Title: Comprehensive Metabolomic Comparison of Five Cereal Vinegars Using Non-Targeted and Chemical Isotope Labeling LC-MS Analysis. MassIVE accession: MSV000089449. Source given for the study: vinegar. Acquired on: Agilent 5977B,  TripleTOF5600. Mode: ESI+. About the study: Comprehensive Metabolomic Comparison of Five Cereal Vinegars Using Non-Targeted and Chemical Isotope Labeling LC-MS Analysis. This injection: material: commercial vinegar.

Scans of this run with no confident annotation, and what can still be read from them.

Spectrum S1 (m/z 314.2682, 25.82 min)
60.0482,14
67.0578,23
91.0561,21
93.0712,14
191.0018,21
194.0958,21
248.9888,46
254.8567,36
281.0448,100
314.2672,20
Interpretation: Tentative composition C18H36NO3+. Some main peaks are unassigned, so the spectrum may be mixed.

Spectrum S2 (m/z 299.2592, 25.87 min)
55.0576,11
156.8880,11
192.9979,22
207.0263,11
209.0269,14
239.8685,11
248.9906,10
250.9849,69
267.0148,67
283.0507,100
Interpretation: Tentative composition C18H35O3+. This ion alone may not settle the call. Some main peaks are unassigned, so the spectrum may be mixed.

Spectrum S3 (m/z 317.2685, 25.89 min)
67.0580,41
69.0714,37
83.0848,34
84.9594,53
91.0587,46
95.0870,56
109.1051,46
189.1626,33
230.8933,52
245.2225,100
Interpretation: Tentative composition C18H37O4+. Some main peaks are unassigned, so the spectrum may be mixed.

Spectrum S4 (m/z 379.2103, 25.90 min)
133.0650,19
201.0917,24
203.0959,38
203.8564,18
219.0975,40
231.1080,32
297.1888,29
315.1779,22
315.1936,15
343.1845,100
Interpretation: Tentative composition C21H31O6+.

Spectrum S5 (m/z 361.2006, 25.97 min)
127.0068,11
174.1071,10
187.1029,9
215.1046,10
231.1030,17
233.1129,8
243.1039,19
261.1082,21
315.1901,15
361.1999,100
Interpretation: Composition C21H29O5+; not identified further.

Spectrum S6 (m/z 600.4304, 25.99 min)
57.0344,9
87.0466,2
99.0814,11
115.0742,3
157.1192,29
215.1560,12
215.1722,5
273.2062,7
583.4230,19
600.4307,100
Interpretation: Fragments with one fitting formula: 99.0814 C6H11O+, 57.0344 C3H5O+. Formula: undetermined. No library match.

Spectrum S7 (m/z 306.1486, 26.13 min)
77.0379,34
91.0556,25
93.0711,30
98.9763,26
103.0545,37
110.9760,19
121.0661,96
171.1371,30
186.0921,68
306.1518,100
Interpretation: Tentative composition C20H20NO2+. (p = 0.64).
Peak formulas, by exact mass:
  m/z 77.0379 C6H5+
  m/z 91.0556 C7H7+
  m/z 93.0711 C7H9+
  m/z 103.0545 C8H7+
  m/z 121.0661 C8H9O+
  m/z 186.0921 C12H12NO+
  m/z 306.1518 C20H20NO2+ (precursor)

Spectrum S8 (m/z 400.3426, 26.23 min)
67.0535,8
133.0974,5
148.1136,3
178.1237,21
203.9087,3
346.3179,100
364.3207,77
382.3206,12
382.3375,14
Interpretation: Composition C23H46NO4+; not identified further. Some main peaks are unassigned, so the spectrum may be mixed.

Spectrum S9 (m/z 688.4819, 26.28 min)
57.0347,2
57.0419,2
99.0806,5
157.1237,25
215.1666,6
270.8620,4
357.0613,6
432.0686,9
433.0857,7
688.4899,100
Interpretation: Fragments with one fitting formula: 157.1237 C9H17O2+, 57.0347 C3H5O+. Formula: undetermined. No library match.

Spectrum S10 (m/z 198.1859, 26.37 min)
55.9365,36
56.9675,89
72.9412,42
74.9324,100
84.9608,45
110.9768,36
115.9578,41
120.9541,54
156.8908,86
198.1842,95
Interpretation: Formula: undetermined. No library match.

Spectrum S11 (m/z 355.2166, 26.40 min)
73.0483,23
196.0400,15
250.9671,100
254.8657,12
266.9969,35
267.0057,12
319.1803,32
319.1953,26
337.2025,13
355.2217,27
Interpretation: Neutral losses: 2 H2O to 319.1953. Formula: undetermined. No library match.

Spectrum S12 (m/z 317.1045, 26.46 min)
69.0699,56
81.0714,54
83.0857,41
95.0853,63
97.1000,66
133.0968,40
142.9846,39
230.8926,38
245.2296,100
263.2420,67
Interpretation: Fragments with one fitting formula: 133.0968 C5H13N2O2+, 95.0853 C7H11+, 83.0857 C6H11+, 69.0699 C5H9+. Formula: undetermined. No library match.

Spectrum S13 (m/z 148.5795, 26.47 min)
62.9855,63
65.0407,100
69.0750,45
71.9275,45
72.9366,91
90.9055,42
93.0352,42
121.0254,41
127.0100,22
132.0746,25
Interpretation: Formula: undetermined. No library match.

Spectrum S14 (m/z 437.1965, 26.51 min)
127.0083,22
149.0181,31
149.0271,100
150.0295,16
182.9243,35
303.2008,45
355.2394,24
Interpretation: Tentative composition C27H25N4O2+.

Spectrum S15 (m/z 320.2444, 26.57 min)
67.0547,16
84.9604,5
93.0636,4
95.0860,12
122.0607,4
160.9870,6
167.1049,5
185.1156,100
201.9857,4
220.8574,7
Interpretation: Fragments with one fitting formula: 95.0860 C7H11+, 67.0547 C5H7+. Formula: undetermined. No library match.

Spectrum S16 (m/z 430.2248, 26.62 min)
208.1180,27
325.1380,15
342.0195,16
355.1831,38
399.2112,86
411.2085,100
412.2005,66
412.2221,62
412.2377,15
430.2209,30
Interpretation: Formula: undetermined. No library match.

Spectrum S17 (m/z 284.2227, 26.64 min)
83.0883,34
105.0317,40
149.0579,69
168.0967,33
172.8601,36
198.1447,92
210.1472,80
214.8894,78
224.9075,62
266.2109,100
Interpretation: Tentative composition C16H30NO3+. Some main peaks are unassigned, so the spectrum may be mixed.

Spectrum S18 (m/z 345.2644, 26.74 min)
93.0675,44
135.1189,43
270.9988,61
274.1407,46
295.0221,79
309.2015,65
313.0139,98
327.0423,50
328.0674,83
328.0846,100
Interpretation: Formula: undetermined. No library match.

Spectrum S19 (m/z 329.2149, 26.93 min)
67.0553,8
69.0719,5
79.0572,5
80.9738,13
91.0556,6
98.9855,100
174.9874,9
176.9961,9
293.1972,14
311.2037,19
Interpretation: Neutral losses: H2O to 311.2037. Fragments with one fitting formula: 67.0553 C5H7+. Formula: undetermined. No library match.

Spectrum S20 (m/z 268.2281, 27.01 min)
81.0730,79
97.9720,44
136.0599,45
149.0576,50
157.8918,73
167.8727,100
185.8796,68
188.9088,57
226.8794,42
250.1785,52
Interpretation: Formula: undetermined. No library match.

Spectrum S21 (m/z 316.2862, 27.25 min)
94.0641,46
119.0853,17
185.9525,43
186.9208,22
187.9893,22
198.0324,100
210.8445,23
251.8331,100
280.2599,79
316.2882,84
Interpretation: Formula: undetermined. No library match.

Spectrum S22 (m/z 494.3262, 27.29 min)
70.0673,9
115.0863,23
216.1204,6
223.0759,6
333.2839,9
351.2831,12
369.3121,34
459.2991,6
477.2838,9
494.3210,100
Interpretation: Fragments with one fitting formula: 115.0863 C5H11N2O+. Formula: undetermined. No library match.

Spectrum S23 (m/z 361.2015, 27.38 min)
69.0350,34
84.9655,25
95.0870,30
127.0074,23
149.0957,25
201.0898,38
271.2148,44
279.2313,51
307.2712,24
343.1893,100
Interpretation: Formula: undetermined. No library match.

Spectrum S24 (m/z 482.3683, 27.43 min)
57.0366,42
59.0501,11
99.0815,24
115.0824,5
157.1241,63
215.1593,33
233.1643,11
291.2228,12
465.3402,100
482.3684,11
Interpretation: Fragments with one fitting formula: 99.0815 C6H11O+, 59.0501 C3H7O+. Formula: undetermined. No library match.

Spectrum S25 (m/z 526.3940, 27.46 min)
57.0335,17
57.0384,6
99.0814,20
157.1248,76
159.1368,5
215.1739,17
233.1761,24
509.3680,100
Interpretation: Neutral losses: NH3 to 509.3680. Fragments with one fitting formula: 99.0814 C6H11O+, 57.0335 C3H5O+. Formula: undetermined. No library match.

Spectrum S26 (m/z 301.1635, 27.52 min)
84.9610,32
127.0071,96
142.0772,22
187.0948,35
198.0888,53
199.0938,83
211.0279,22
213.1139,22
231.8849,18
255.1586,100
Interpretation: Tentative composition C18H22NO3+. The selected precursor is its M+1 isotope peak.

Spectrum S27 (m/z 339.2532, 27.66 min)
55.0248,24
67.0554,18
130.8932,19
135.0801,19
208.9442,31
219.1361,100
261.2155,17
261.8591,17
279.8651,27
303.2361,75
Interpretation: Ion C20H35O4+, likely [M+H]+ of C20H34O4; structure open. Some main peaks are unassigned, so the spectrum may be mixed.

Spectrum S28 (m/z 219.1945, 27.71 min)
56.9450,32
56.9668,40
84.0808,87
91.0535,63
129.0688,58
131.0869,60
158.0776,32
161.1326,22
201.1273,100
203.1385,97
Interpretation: Formula: undetermined. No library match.

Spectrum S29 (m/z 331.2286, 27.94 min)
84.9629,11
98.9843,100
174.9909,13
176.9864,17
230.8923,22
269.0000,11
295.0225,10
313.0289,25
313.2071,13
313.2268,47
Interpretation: Formula: undetermined. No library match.

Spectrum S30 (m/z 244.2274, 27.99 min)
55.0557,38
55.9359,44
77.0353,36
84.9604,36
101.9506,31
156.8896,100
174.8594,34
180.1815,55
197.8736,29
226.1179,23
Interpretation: Tentative composition C14H30NO2+. Some main peaks are unassigned, so the spectrum may be mixed.

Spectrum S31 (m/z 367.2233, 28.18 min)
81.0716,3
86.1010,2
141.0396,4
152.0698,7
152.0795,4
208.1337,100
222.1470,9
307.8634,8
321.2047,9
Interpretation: Formula candidates: C19H31N2O5+ (score 0.12, explains 68%). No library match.

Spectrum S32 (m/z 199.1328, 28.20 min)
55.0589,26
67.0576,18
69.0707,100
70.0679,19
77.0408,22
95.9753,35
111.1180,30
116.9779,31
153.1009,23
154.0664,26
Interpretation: Tentative composition C11H19O3+. Some main peaks are unassigned, so the spectrum may be mixed.

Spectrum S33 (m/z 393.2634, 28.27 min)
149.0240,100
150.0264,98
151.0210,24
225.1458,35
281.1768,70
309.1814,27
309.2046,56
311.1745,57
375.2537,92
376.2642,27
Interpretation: Tentative composition C23H37O5+. (p = 0.67).
Peak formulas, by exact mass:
  m/z 149.0240 C8H5O3+
  m/z 281.1768 C16H25O4+
  m/z 309.2046 C18H29O4+ loss of C5H8O
  m/z 375.2537 C23H35O4+ loss of H2O
  m/z 376.2642 C23H36O4+•

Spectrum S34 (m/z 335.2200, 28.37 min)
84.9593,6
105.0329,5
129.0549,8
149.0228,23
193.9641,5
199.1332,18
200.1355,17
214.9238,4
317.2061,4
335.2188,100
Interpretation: Formula: undetermined. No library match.
